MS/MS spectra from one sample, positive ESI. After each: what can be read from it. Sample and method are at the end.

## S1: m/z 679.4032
strong (>30%): 661.3922 [C35H58NaO10+ loss of H2O] 679.4026 [precursor]
medium (5-30%): 447.2717 [C24H40NaO6+] 465.2825 [C24H42NaO7+] 487.3036 [C27H44NaO6+] 567.3655
weak (<5%): 197.0784 218.0764 429.2600 469.2924 [C27H42NaO5+] 527.3317 585.3745 603.3871 643.3792
Result: [M+Na]+ of C35H60O11; a weak lead is Monensin B, COC(C(C)C(=O)O)C(C)C1OC2(CCC(C)(C3CCC(C)(C4OC(C5OC(O)(CO)C(C)CC5C)CC4C)O3)O2)CC(O)C1C or something close to it. Likely class: Fatty Acyls. Confidence 0.52. Observed at 655 s.
Ranked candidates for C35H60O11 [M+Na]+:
- Monensin B, COC(C(C)C(=O)O)C(C)C1OC2(CCC(C)(C3CCC(C)(C4OC(C5OC(O)(CO)C(C)CC5C)CC4C)O3)O2)CC(O)C1C: 43%
- other: 57%

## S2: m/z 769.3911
strong (>30%): 74.0971 [C4H12N+] 95.0860 [C7H11+] 107.0861 [C8H11+] 123.0806 [C8H11O+] 151.0755 [C9H11O2+] 272.0563 [C14H10NO5+]
medium (5-30%): 93.0703 [C7H9+] 109.0651 [C7H9O+] 109.1013 [C8H13+] 111.0808 [C7H11O+] 135.0805 [C9H11O+] 161.0961 [C11H13O+] 163.1118 [C11H15O+] 179.1064 [C11H15O2+]
Result: [M+H]+ of C41H56N2O12; a weak lead is CCCNCc1c2c(O)c3c(O)c(C)c4c(c3c1O)C(=O)C(C)(OC=CC(OC)C(C)C(OC(C)=O)C(C)C(O)C(C)C(O)C(C)C=CC=C(C)C(=O)N2)O4 or something close to it. Confidence 0.52. Observed at 644 s.
Ranked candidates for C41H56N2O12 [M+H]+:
- CCN(CC)C(=O)COc1cc2c(O)c3c(O)c(C)c4c(c13)C(=O)C(C)(OC=CC(OC)C(C)C(O)C(C)C(O)C(C)C(O)C(C)C=CC=C(C)C(=O)N2)O4: 29%
- CCCNCc1c2c(O)c3c(O)c(C)c4c(c3c1O)C(=O)C(C)(OC=CC(OC)C(C)C(OC(C)=O)C(C)C(O)C(C)C(O)C(C)C=CC=C(C)C(=O)N2)O4: 7%
- other: 64%

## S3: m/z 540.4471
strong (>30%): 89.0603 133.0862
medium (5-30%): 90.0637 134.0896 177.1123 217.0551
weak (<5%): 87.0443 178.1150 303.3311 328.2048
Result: Likely formula C28H58O8 ([M+NH4]+, ion C28H62NO8+). Confidence 0.88. Observed at 651 s.
Ranked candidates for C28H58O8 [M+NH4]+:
- CCCCCCCCCCCCCCOCCOCCOCCOCCOCCOCCOCCO: 38%
- CCCCCCCCCCCCC(C)OCCOCCOCCOCCOCCOCCOCCO (in silico): 8%
- other: 54%

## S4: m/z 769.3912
strong (>30%): 74.0972 [C4H12N+] 95.0861 [C7H11+] 107.0857 [C8H11+] 123.0807 [C8H11O+] 151.0755 [C9H11O2+] 216.8449 272.0548
medium (5-30%): 93.0703 [C7H9+] 109.0649 [C7H9O+] 109.1017 [C8H13+] 111.0809 [C7H11O+] 135.0809 [C9H11O+] 163.1119 [C11H15O+] 179.1069 [C11H15O2+]
Result: [M+H]+ of C41H56N2O12; a weak lead is CCCNCc1c2c(O)c3c(O)c(C)c4c(c3c1O)C(=O)C(C)(OC=CC(OC)C(C)C(OC(C)=O)C(C)C(O)C(C)C(O)C(C)C=CC=C(C)C(=O)N2)O4 or something close to it. Confidence 0.52. Observed at 650 s.
Ranked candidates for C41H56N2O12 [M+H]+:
- CCN(CC)C(=O)COc1cc2c(O)c3c(O)c(C)c4c(c13)C(=O)C(C)(OC=CC(OC)C(C)C(O)C(C)C(O)C(C)C(O)C(C)C=CC=C(C)C(=O)N2)O4: 29%
- CCCNCc1c2c(O)c3c(O)c(C)c4c(c3c1O)C(=O)C(C)(OC=CC(OC)C(C)C(OC(C)=O)C(C)C(O)C(C)C(O)C(C)C=CC=C(C)C(=O)N2)O4: 7%
- other: 64%

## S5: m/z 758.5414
strong (>30%): 74.0971 107.0859 [C8H11+] 125.0962 [C8H13O+] 149.0962 [C10H13O+]
medium (5-30%): 126.0996 139.1116 [C9H15O+] 150.0991 261.1847 [C17H25O2+] 262.1876 279.1951 [C17H27O3+] 280.1986 444.3185 462.3296 618.4041
Result: Best ion formula, uncertain: C41H76NO11+. Confidence 0.86. Observed at 653 s.

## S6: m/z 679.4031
strong (>30%): 661.3927 [C35H58NaO10+ loss of H2O] 679.4021 [precursor]
medium (5-30%): 216.9336 216.9592 [C4H2NaO9+] 461.2886 [C25H42NaO6+]
weak (<5%): 303.3465 443.2740 447.2744 [C26H39O6+] 465.2827 [C24H42NaO7+] 479.3023 [C27H43O7+] 487.3032 [C27H44NaO6+] 567.3671 605.3638 643.3716
Result: Likely formula C35H60O11 ([M+Na]+, ion C35H60NaO11+). This scan alone may not settle the call. Confidence 0.93. Observed at 637 s.

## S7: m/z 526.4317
strong (>30%): 89.0603 133.0862
medium (5-30%): 57.0706 [C4H9+] 71.0862 [C5H11+] 85.1017 [C6H13+] 177.1126 327.2015 [C14H31O8+]
weak (<5%): 74.0970 87.0446
Result: [M+NH4]+ of C27H56O8; a weak lead is CCCCCCCCCCCCCOCCOCCOCCOCCOCCOCCOCCO or something close to it. Likely class: Organooxygen compounds. Confidence 0.70. Observed at 644 s.
Ranked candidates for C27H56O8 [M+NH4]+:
- CCCCCCCCCCCCCOCCOCCOCCOCCOCCOCCOCCO: 70%
- CC(C)CCCCCCCCCCOCCOCCOCCOCCOCCOCCOCCO: 4%
- other: 26%

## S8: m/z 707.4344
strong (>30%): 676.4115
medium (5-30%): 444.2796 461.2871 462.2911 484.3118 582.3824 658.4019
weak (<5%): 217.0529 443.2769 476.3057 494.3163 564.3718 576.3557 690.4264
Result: Ion formula C37H64NaO11+; adduct and structure open. This scan alone may not settle the call. Observed at 657 s.

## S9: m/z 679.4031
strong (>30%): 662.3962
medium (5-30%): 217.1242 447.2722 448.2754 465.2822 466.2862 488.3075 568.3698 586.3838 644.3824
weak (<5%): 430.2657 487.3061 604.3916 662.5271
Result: Ion formula C35H60NaO11+; adduct and structure open. This scan alone may not settle the call. Observed at 656 s.

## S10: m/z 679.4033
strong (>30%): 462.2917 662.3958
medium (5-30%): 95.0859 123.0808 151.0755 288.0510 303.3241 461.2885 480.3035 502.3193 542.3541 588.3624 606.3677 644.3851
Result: Ion formula C35H60NaO11+; adduct and structure open. This scan alone may not settle the call. Observed at 635 s.

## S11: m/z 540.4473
strong (>30%): 89.0603 133.0861
medium (5-30%): 177.1123 327.2014 [C14H31O8+]
Result: [M+NH4]+ of C28H58O8; a weak lead is CCCCCCCCCCCCCCOCCOCCOCCOCCOCCOCCOCCO or something close to it. Likely class: Organooxygen compounds. Confidence 0.60. Observed at 650 s.
Ranked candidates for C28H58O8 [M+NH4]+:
- CCCCCCCCCCCCCCOCCOCCOCCOCCOCCOCCOCCO: 60%
- other: 40%

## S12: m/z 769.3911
strong (>30%): 74.0971 [C4H12N+] 95.0860 [C7H11+] 123.0808 [C8H11O+] 151.0755 [C9H11O2+] 273.0624
medium (5-30%): 93.0707 [C7H9+] 107.0860 [C8H11+] 109.0653 [C7H9O+] 135.0808 [C9H11O+] 152.0792 161.0961 [C11H13O+] 163.1123 [C11H15O+] 179.1070 [C11H15O2+] 272.0553 [C14H10NO5+]
Result: [M+H]+ of C41H56N2O12; a weak lead is CCCNCc1c2c(O)c3c(O)c(C)c4c(c3c1O)C(=O)C(C)(OC=CC(OC)C(C)C(OC(C)=O)C(C)C(O)C(C)C(O)C(C)C=CC=C(C)C(=O)N2)O4 or something close to it. Confidence 0.51. Observed at 657 s.
Ranked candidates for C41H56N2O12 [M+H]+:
- CCN(CC)C(=O)COc1cc2c(O)c3c(O)c(C)c4c(c13)C(=O)C(C)(OC=CC(OC)C(C)C(O)C(C)C(O)C(C)C(O)C(C)C=CC=C(C)C(=O)N2)O4: 29%
- CCCNCc1c2c(O)c3c(O)c(C)c4c(c3c1O)C(=O)C(C)(OC=CC(OC)C(C)C(OC(C)=O)C(C)C(O)C(C)C(O)C(C)C=CC=C(C)C(=O)N2)O4: 7%
- other: 64%

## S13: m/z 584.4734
strong (>30%): 89.0603 [C4H9O2+] 133.0861 [C6H13O3+]
medium (5-30%): 90.0636 134.0893 177.1120 [C8H17O4+]
weak (<5%): 87.0448
Result: [M+NH4]+ of C30H62O9; a weak lead is CCCCCCCCCCCCCCOCCOCCOCCOCCOCCOCCOCCOCCO or something close to it. Likely class: Organooxygen compounds. Confidence 0.58. Observed at 650 s.
Ranked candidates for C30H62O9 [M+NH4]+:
- CCCCCCCCCCCCCCOCCOCCOCCOCCOCCOCCOCCOCCO: 58%
- other: 42%

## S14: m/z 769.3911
strong (>30%): 74.0971 [C4H12N+] 95.0860 [C7H11+] 107.0859 [C8H11+] 123.0807 [C8H11O+] 151.0754 [C9H11O2+] 272.0554 [C14H10NO5+]
medium (5-30%): 93.0704 [C7H9+] 109.0653 [C7H9O+] 111.0806 [C7H11O+] 135.0810 [C9H11O+] 153.0912 [C9H13O2+] 161.0960 [C11H13O+] 163.1117 [C11H15O+] 179.1068 [C11H15O2+]
Result: [M+H]+ of C41H56N2O12; a weak lead is CCCNCc1c2c(O)c3c(O)c(C)c4c(c3c1O)C(=O)C(C)(OC=CC(OC)C(C)C(OC(C)=O)C(C)C(O)C(C)C(O)C(C)C=CC=C(C)C(=O)N2)O4 or something close to it. Confidence 0.52. Observed at 655 s.
Ranked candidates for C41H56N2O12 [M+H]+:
- CCN(CC)C(=O)COc1cc2c(O)c3c(O)c(C)c4c(c13)C(=O)C(C)(OC=CC(OC)C(C)C(O)C(C)C(O)C(C)C(O)C(C)C=CC=C(C)C(=O)N2)O4: 29%
- CCCNCc1c2c(O)c3c(O)c(C)c4c(c3c1O)C(=O)C(C)(OC=CC(OC)C(C)C(OC(C)=O)C(C)C(O)C(C)C(O)C(C)C=CC=C(C)C(=O)N2)O4: 7%
- other: 64%

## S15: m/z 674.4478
strong (>30%): 107.0859 [C8H11+] 125.0964 [C8H13O+] 149.0963 [C10H13O+] 447.3107
medium (5-30%): 109.1018 [C8H13+] 123.0807 [C8H11O+] 167.1069 [C10H15O2+] 247.1694 [C16H23O2+] 265.1799 [C16H25O3+] 305.2112 [C19H29O3+] 389.2690 407.2796 [C24H39O5+] 429.3008 603.3869
Result: [M+NH4]+ of C35H60O11; a weak lead is Monensin B, COC(C(C)C(=O)O)C(C)C1OC2(CCC(C)(C3CCC(C)(C4OC(C5OC(O)(CO)C(C)CC5C)CC4C)O3)O2)CC(O)C1C or something close to it. Likely class: Fatty Acyls. Confidence 0.52. Observed at 656 s.
Ranked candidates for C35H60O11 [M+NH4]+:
- Monensin B, COC(C(C)C(=O)O)C(C)C1OC2(CCC(C)(C3CCC(C)(C4OC(C5OC(O)(CO)C(C)CC5C)CC4C)O3)O2)CC(O)C1C: 42%
- CCC1(C2OC(C3OC(O)(CO)C(C)CC3C)CC2C)CCC(C2(C)CCC3(CC(O)C(C)C(C(C)C(O)C(C)C(=O)O)O3)O2)O1: 5%
- other: 53%

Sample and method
MS platform: Q Exactive HF
Preparation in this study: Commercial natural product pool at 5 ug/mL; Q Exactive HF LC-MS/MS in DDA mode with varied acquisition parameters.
Material: commercial natural products pool
Dose: 5 ug/mL
Method: DDA, monoisotopic selection off
Study: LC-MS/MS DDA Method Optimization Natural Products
